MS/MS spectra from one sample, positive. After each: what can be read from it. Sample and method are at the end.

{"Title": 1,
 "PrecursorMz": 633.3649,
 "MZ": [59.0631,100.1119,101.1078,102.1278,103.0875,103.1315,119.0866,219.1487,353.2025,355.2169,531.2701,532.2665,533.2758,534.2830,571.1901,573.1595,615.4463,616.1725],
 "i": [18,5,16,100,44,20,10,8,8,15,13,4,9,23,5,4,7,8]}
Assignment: Small ions: 103.0875 C4H11N2O+, 102.1278 C6H16N+, 101.1078 C5H13N2+. RT = 2.7 min

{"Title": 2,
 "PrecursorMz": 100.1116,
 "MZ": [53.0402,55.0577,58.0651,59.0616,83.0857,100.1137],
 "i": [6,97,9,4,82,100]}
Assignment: Precursor loses NH3 to 83.0857. Small ions: 83.0857 C6H11+, 58.0651 C3H8N+. RT = 3.0 min

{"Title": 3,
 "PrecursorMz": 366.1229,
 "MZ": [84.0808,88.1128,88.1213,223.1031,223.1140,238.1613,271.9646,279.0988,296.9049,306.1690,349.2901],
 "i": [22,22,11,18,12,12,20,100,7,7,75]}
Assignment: Small ions: 88.1128 C5H14N+, 84.0808 C5H10N+. Often a marker: 84.0808 (lysine or pipecolate immonium); isomers are possible. RT = 3.2 min

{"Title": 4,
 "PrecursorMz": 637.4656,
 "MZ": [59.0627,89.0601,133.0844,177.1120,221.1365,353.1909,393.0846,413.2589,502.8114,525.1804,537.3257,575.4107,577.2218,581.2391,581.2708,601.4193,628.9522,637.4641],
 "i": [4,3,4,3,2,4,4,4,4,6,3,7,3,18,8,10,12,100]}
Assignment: Small ions: 89.0601 C4H9O2+. RT = 3.5 min

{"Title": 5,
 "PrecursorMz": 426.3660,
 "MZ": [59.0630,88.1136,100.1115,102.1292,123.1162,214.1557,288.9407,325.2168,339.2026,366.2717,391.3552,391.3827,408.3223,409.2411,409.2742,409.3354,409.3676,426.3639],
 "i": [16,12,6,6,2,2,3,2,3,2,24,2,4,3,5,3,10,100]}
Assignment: Small ions: 123.1162 C9H15+, 100.1115 C6H14N+. RT = 3.5 min

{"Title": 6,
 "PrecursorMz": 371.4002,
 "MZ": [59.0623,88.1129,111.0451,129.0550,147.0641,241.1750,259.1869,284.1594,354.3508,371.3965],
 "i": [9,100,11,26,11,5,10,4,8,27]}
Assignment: Small ions: 129.0550 C6H9O3+, 88.1129 C5H14N+. RT = 3.6 min

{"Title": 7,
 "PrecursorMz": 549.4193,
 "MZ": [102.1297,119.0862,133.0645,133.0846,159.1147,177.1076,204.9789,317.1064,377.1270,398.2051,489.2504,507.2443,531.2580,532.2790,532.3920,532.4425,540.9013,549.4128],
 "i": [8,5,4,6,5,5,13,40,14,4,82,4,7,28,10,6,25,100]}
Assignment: Precursor loses NH3 to 532.3920. Small ions: 119.0862 C9H11+. RT = 3.7 min

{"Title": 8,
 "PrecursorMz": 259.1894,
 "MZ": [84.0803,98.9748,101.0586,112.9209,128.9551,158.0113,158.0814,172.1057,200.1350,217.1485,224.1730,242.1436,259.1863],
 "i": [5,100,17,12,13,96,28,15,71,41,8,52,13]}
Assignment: Small ions: 84.0803 C5H10N+. RT = 4.2 min

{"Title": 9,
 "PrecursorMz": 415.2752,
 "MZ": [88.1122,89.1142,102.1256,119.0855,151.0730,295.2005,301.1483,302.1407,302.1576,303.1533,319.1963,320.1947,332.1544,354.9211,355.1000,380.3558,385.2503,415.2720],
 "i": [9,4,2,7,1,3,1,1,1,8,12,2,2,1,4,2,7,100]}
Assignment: Small ions: 119.0855 C9H11+, 88.1122 C5H14N+. RT = 5.5 min

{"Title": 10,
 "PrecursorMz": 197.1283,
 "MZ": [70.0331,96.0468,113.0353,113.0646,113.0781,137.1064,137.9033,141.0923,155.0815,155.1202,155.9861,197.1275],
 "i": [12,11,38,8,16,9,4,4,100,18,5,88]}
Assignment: C10H17N2O2+; most likely C10H16N2O2 as [M+H]+. No structure assigned. A better scan would help confirm this. Confidence 0.80. RT = 5.6 min.
Peak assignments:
113.0353 = C4H5N2O2+ (C6H12 lost)
137.1064 = C8H13N2+ (C2H4O2 lost)
155.0815 = C7H11N2O2+ (C3H6 lost)
197.1275 = C10H17N2O2+ (precursor)

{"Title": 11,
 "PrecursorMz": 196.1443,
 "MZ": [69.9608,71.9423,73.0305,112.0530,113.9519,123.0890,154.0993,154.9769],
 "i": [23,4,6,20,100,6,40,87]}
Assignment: Ion formula probably C10H18N3O+. This ion alone may not settle the call. Some main peaks are unassigned, so the spectrum may be mixed. RT = 5.6 min

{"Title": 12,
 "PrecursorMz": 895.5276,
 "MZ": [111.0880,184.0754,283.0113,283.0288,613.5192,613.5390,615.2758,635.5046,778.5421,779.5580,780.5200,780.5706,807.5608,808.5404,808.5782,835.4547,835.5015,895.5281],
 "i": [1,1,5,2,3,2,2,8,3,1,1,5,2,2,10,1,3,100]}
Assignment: Ion formula probably C46H81NaO13P+. This ion alone may not settle the call. RT = 5.6 min

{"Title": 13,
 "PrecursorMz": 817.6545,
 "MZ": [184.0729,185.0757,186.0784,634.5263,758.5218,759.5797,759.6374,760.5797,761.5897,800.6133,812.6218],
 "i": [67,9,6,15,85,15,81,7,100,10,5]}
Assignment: Tentatively the lipid PC 38:1 (C46H90NO8P, [M+H]+). The selected precursor is its M+1 isotope peak. Confidence 0.53. RT = 7.0 min

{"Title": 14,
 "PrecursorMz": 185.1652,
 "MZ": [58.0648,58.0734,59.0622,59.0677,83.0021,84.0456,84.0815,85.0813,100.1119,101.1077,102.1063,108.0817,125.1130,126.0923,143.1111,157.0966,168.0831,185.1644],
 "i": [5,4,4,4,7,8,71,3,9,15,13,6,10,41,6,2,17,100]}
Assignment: Ion formula probably C10H21N2O+. This spectrum alone may not be enough to confirm it. Confidence 0.65. RT = 7.9 min.
Peak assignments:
58.0648 = C3H8N+ (C7H13NO lost)
84.0815 = C5H10N+ (C5H11NO lost)
100.1119 = C6H14N+ (C4H7NO lost)
101.1077 = C5H13N2+ (C5H8O lost)
108.0817 = C7H10N+ (C3H11NO lost)
126.0923 = C7H12NO+ (C3H9N lost)
185.1644 = C10H21N2O+ (precursor)

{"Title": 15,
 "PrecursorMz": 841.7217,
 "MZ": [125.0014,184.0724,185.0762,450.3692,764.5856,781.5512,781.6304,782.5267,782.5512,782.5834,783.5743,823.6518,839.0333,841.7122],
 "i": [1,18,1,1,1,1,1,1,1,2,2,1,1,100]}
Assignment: Likely the lipid SM 44:2;O2 (C49H97N2O6P, [M+H]+). A better scan would help confirm this. Confidence 0.74. RT = 8.0 min.
Peak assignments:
184.0724 = C5H15NO4P+
450.3692 = C24H53NO4P+
841.7122 = C49H98N2O6P+ (precursor)

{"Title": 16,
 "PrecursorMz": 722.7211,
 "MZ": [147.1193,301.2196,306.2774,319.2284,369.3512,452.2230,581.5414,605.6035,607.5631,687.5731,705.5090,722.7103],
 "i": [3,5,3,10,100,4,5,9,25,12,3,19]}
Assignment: Tentative formulas, best first: C50H92NO+ (41% of fragment height). RT = 8.5 min

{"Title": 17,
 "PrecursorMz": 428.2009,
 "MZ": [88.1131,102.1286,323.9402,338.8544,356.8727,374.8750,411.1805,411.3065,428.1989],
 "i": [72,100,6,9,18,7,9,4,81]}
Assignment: Small ions: 102.1286 C6H16N+, 88.1131 C5H14N+. Tentative formulas, best first: C31H26NO+ (48% of fragment height); C23H30N3O3S+ (48% of fragment height). RT = 9.6 min

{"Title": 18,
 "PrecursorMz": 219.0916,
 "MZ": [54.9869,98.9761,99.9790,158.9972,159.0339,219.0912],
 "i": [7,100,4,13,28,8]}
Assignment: Likely metal adduct ion. Confidence 0.71. RT = 9.8 min

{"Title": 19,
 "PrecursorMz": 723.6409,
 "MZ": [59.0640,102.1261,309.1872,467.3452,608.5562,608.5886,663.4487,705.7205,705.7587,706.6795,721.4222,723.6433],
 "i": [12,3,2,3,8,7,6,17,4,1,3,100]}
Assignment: Ion formula probably C47H83N2O3+. This ion alone may not settle the call. RT = 9.8 min

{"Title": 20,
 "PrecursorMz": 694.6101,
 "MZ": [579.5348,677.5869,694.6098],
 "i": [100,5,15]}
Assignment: Tentative formulas, best first: C41H80N3O5+ (83% of fragment height); C46H80NO3+ (77% of fragment height). RT = 10.1 min

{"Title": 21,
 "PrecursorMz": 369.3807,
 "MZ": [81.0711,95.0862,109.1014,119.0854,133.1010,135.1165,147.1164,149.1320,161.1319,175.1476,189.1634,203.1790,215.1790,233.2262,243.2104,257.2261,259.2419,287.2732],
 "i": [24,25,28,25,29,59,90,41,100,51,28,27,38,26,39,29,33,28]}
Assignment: Small ions: 161.1319 C12H17+, 149.1320 C11H17+, 147.1164 C11H15+, 135.1165 C10H15+, 133.1010 C10H13+, 119.0854 C9H11+, 109.1014 C8H13+, 95.0862 C7H11+. RT = 10.9 min

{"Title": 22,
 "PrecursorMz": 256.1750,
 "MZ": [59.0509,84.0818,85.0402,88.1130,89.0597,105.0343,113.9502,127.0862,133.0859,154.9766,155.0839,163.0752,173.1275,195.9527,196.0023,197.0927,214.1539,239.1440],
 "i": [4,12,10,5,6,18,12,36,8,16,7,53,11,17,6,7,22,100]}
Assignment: Small ions: 88.1130 C5H14N+. RT = 13.1 min

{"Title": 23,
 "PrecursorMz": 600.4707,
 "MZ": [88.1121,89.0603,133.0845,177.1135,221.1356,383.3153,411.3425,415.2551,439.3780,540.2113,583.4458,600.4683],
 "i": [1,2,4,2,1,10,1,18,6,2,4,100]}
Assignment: Precursor loses NH3 to 583.4458. Small ions: 89.0603 C4H9O2+. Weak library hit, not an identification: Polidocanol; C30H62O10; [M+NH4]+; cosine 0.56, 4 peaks. RT = 13.4 min

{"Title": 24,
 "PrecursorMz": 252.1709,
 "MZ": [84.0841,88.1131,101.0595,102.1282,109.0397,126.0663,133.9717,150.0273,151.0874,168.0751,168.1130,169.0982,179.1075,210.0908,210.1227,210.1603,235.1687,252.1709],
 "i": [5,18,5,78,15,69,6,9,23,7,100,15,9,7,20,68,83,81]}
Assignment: Precursor loses C2H2O to 210.1603, C3H6 to 210.1227. Tentative formulas, best first: C13H22N3O2+ (74% of fragment height). Assuming C13H22N3O2+: fragments: 210.1603 C11H20N3O+, 210.1227 C10H16N3O2+, 179.1075 C11H15O2+, 169.0982 C8H13N2O2+, 168.1130 C8H14N3O+, 151.0874 C8H11N2O+, 126.0663 C5H8N3O+, 109.0397 C5H5N2O+, 102.1282 C6H16N+, 101.0595 C5H9O2+, 88.1131 C5H14N+. RT = 13.5 min

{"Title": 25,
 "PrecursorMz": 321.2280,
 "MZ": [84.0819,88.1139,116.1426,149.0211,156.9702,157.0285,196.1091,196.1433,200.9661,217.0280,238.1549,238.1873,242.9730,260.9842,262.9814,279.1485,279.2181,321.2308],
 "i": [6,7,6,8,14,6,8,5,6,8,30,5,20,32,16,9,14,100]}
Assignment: Precursor loses C2H2O to 279.2181. Small ions: 116.1426 C7H18N+. RT = 13.6 min

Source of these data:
Sample origin: Homo sapiens
Sample metadata: method: reversed-phase LC-MS, positive mode, QTOF; material: plasma; treatment: rest; clinical group: scleroderma, high risk, borderline pulmonary pressures
Title: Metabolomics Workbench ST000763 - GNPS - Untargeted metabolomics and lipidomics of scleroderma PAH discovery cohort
